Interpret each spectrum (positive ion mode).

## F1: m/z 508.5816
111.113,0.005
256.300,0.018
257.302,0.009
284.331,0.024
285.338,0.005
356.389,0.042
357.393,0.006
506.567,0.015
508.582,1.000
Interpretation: Composition C35H74N+; not identified further. This scan alone may not settle the call. RT = 517 s

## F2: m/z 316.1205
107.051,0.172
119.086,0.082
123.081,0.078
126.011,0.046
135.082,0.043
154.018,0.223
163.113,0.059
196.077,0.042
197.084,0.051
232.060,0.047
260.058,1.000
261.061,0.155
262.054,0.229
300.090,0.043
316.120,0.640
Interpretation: [M+H]+ of C17H18ClN3O, probably Bumetrizole, Cc1cc(-n2nc3ccc(Cl)cc3n2)c(O)c(C(C)(C)C)c1. Likely class: Azoles. RT = 494 s.
Structure candidates for C17H18ClN3O [M+H]+, most likely first: Bumetrizole, Cc1cc(-n2nc3ccc(Cl)cc3n2)c(O)c(C(C)(C)C)c1 (88%) | none of these (12%)
Fragment ions: 119.086 = C9H11+ | 123.081 = C8H11O+ | 126.011 = C6H5ClN+ | 163.113 = C11H15O+ from *c1cc(C)cc(C(C)(C)C)c1O | 196.077 = C13H10NO+ | 197.084 = C10H14ClN2+ | 260.058 = C13H11ClN3O+ from *c1cc(C)cc(-n2nc3ccc(Cl)cc3n2)c1O | 300.090 = C16H15ClN3O+ (CH4 lost) | 316.120 = C17H19ClN3O+ precursor

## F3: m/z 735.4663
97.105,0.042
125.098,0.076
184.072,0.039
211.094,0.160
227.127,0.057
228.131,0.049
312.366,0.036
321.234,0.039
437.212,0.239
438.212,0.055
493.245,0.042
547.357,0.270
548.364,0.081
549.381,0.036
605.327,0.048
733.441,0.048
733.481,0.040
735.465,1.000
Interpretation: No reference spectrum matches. Formula: undetermined. RT = 458 s

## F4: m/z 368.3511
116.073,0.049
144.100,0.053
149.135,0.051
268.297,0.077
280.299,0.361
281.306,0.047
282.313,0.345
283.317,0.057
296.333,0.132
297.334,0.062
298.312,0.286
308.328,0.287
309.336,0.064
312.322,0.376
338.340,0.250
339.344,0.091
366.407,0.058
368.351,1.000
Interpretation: Ion formula probably C23H46NO2+. This scan alone may not settle the call. RT = 520 s

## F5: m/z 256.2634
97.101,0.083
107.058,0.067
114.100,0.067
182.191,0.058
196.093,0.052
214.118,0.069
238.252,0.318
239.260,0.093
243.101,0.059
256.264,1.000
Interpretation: Ion formula probably C16H34NO+. This scan alone may not settle the call. RT = 476 s

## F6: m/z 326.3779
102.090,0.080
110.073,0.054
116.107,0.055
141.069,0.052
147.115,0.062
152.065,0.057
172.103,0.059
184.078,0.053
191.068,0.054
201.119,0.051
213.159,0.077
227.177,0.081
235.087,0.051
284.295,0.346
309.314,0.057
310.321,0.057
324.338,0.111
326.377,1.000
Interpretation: Ion formula probably C22H48N+. RT = 500 s

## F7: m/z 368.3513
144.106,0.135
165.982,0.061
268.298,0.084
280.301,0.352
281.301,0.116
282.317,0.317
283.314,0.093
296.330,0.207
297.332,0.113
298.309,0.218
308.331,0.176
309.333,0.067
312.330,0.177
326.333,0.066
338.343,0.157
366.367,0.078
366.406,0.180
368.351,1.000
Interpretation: Ion formula probably C23H46NO2+. This scan alone may not settle the call. RT = 521 s

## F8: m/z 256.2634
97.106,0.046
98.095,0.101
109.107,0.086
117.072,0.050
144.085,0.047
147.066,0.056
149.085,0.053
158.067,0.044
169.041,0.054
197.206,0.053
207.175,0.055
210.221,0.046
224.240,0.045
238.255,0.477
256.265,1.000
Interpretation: Ion C16H34NO+, likely [M+H]+ of C16H33NO; structure open. RT = 480 s

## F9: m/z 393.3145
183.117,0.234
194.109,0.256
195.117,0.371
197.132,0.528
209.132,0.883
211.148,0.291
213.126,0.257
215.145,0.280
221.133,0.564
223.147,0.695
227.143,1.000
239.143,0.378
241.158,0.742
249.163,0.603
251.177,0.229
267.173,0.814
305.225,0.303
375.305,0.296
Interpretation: Ion formula probably C28H41O+. RT = 456 s.
Fragment ions: 183.117 = C14H15+ | 194.109 = C15H14+• | 195.117 = C15H15+ | 197.132 = C15H17+ | 209.132 = C16H17+ | 211.148 = C16H19+ | 215.145 = C15H19O+ | 221.133 = C17H17+ | 227.143 = C16H19O+ | 239.143 = C17H19O+ | 241.158 = C17H21O+ | 249.163 = C19H21+ | 375.305 = C28H39+ (H2O lost)

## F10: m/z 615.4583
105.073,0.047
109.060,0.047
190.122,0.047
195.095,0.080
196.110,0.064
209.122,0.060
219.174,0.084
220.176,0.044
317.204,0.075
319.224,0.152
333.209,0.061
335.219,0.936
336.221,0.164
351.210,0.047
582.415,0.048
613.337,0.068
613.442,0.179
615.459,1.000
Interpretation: Ion formula probably C36H64NaO6+. RT = 502 s.
Fragment ions: 219.174 = C15H23O+ | 319.224 = C18H32NaO3+ | 333.209 = C20H29O4+ | 335.219 = C18H32NaO4+ | 615.459 = C36H64NaO6+ precursor

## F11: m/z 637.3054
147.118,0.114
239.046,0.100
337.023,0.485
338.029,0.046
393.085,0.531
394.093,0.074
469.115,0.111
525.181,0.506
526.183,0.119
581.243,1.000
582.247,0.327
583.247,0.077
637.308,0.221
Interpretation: Ion formula probably C33H51O8P2+. RT = 453 s.
Structure candidates for C33H50O8P2 [M+H]+, most likely first: CC(C)(C)c1ccc(OP2(=O)OCC3(CO2)COP(=O)(Oc2ccc(C(C)(C)C)cc2C(C)(C)C)OC3)c(C(C)(C)C)c1 (47%) | none of these (53%)
Fragment ions: 147.118 = C11H15+ | 393.085 = C15H23O8P2+ | 525.181 = C25H35O8P2+ | 581.243 = C29H43O8P2+ (C4H8 lost) | 637.308 = C33H51O8P2+ precursor

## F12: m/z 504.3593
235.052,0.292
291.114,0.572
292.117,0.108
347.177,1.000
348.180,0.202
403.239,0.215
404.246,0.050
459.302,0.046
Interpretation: Tentatively bis(2,4-ditert-butylphenyl) ethyl phosphite, CCOP(Oc1ccc(C(C)(C)C)cc1C(C)(C)C)Oc1ccc(C(C)(C)C)cc1C(C)(C)C (C30H47O3P, [M+NH4]+). This scan alone may not settle the call. RT = 510 s.
Structure candidates for C30H47O3P [M+NH4]+, most likely first: bis(2,4-ditert-butylphenyl) ethyl phosphite, CCOP(Oc1ccc(C(C)(C)C)cc1C(C)(C)C)Oc1ccc(C(C)(C)C)cc1C(C)(C)C (58%) | none of these (42%)
Fragment ions: 235.052 = C12H12O3P+ | 291.114 = C16H20O3P+ | 347.177 = C20H28O3P+ | 403.239 = C24H36O3P+ | 459.302 = C28H44O3P+ (C2H7N lost)

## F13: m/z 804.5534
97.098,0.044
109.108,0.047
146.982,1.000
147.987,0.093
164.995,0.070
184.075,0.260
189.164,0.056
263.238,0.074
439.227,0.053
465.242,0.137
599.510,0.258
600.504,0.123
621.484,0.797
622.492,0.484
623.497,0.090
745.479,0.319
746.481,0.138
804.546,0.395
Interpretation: A weak lead: PC 36:4, C44H80NO8P, [M+Na]+. RT = 491 s.
Fragment ions: 146.982 = C2H5NaO4P+ | 189.164 = C14H21+ | 263.238 = C18H31O+ | 600.504 = C38H66NO4+ | 622.492 = C35H70NNaO4P+ | 745.479 = C41H71NaO8P+ (C3H9N lost) | 804.546 = C44H80NNaO8P+ precursor

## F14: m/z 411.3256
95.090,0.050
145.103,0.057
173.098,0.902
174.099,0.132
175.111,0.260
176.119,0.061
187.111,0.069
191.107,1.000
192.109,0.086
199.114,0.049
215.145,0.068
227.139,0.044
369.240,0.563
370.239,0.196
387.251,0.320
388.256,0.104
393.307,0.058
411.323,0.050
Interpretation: Ion C28H43O2+, likely [M+H]+ of C28H42O2; structure open. Likely class: Steroids and steroid derivatives. This scan alone may not settle the call. RT = 467 s.
Structure candidates, most likely first: CC(C)C(C)C=CC(C)C1CCC2C3=C(CCC21C)C1(C)CCC(O)CC1=CC3=O as [M+H]+ (15%) | cyathisterone, CC(C)C(C)C=CC(C)C1CCC2C3=CC(=O)C4CC(=O)CCC4(C)C3CCC21C as [M+H]+ (9%) | Ergosterol peroxide, CC(C)C(C)C=CC(C)C1CCC2C1(C)CCC1C23C=CC2(CC(O)CCC12C)OO3 as [M+H-H2O]+ (7%) | CC(C)C(C)C=CC(C)C1CCC2C3=CC(=O)C4(O)CC=CCC4(C)C3CCC21C as [M+H]+ (5%) | none of these (64%)
Fragment ions: 145.103 = C11H13+ | 173.098 = C12H13O+ | 175.111 = C12H15O+ | 191.107 = C12H15O2+ | 199.114 = C14H15O+ | 215.145 = C15H19O+ | 411.323 = C28H43O2+ precursor

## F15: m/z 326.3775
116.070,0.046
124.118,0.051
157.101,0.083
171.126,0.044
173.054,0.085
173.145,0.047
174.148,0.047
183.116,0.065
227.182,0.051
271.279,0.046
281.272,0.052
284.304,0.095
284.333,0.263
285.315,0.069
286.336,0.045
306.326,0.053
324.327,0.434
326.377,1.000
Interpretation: Ion formula probably C22H48N+. RT = 497 s

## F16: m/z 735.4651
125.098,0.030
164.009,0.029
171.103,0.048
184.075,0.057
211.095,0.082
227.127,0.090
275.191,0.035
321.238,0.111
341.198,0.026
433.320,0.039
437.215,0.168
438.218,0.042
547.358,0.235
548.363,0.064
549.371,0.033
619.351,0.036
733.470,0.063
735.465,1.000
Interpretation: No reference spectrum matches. Formula: undetermined. Low-mass fragments fit 125.098 C8H13O+. RT = 457 s

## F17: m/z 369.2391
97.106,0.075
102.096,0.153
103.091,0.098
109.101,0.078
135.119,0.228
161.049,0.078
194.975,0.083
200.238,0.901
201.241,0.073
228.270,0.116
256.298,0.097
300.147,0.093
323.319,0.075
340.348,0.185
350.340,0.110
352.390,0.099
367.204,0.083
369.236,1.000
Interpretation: Composition C22H34NaO3+; not identified further. This ion alone may not settle the call. RT = 467 s

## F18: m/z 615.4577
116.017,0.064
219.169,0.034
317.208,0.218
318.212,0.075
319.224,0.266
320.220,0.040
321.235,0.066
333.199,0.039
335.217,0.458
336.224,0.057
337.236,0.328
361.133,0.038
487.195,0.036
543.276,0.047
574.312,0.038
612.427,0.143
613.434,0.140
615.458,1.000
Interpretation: Ion formula probably C36H64NaO6+. RT = 492 s

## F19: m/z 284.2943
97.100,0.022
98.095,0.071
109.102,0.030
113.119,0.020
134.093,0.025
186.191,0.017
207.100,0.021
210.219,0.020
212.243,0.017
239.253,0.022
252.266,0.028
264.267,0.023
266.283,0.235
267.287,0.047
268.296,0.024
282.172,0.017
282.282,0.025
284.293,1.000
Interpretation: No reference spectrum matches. Formula: undetermined. RT = 509 s

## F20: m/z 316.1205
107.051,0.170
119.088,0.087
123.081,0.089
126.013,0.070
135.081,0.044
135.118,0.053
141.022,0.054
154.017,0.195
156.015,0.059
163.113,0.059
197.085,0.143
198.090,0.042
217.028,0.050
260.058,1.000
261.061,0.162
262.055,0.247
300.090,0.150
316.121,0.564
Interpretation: [M+H]+ of C17H18ClN3O, probably Bumetrizole, Cc1cc(-n2nc3ccc(Cl)cc3n2)c(O)c(C(C)(C)C)c1. Likely class: Azoles. RT = 493 s.
Structure candidates for C17H18ClN3O [M+H]+, most likely first: Bumetrizole, Cc1cc(-n2nc3ccc(Cl)cc3n2)c(O)c(C(C)(C)C)c1 (89%) | none of these (11%)
Fragment ions: 123.081 = C8H11O+ | 135.081 = C9H11O+ | 135.118 = C10H15+ | 141.022 = C6H6ClN2+ | 154.017 = C6H5ClN3+ from *n1nc2ccc(Cl)cc2n1 | 163.113 = C11H15O+ from *c1cc(C)cc(C(C)(C)C)c1O | 197.085 = C10H14ClN2+ | 260.058 = C13H11ClN3O+ from *c1cc(C)cc(-n2nc3ccc(Cl)cc3n2)c1O | 300.090 = C16H15ClN3O+ (CH4 lost) | 316.121 = C17H19ClN3O+ precursor

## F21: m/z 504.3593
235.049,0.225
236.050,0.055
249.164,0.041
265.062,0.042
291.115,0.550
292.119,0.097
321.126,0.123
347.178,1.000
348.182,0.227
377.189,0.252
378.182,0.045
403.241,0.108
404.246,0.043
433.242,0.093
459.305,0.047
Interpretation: Tentatively bis(2,4-ditert-butylphenyl) ethyl phosphite, CCOP(Oc1ccc(C(C)(C)C)cc1C(C)(C)C)Oc1ccc(C(C)(C)C)cc1C(C)(C)C (C30H47O3P, [M+NH4]+). This scan alone may not settle the call. RT = 513 s.
Structure candidates for C30H47O3P [M+NH4]+, most likely first: bis(2,4-ditert-butylphenyl) ethyl phosphite, CCOP(Oc1ccc(C(C)(C)C)cc1C(C)(C)C)Oc1ccc(C(C)(C)C)cc1C(C)(C)C (58%) | none of these (42%)
Fragment ions: 249.164 = C19H21+ | 291.115 = C16H20O3P+ | 347.178 = C20H28O3P+ | 403.241 = C24H36O3P+ | 459.305 = C28H44O3P+ (C2H7N lost)

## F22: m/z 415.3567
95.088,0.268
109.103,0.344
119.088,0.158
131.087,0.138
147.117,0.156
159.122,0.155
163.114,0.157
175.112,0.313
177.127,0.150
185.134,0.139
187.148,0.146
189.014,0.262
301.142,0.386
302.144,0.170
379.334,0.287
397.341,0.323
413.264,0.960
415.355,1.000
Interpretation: Ion formula probably C28H47O2+. RT = 504 s

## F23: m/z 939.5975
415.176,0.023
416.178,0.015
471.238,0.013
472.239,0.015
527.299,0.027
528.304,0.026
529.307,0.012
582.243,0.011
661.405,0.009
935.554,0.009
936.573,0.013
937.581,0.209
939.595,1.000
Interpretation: Ion formula probably C56H84NaO10+. This ion alone may not settle the call. RT = 522 s

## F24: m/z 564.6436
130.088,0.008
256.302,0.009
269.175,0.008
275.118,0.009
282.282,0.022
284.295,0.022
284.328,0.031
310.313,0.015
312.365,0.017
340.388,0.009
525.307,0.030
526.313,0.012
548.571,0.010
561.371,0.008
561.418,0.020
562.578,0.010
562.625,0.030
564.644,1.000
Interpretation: Ion formula probably C39H82N+. RT = 486 s

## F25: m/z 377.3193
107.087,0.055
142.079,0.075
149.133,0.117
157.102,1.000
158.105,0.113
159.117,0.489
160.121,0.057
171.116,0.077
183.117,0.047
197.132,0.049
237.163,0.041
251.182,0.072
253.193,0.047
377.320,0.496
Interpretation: Ion formula probably C28H41+. RT = 487 s.
Fragment ions: 149.133 = C11H17+ | 157.102 = C12H13+ | 159.117 = C12H15+ | 183.117 = C14H15+ | 197.132 = C15H17+ | 237.163 = C18H21+ | 251.182 = C19H23+ | 377.320 = C28H41+ precursor

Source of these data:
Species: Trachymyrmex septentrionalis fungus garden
Instrument: maXis
This injection: method: C18 reversed phase, ESI positive, maXis Q-TOF; extract: dichloromethane:methanol 2:1; material: fungus garden
Title: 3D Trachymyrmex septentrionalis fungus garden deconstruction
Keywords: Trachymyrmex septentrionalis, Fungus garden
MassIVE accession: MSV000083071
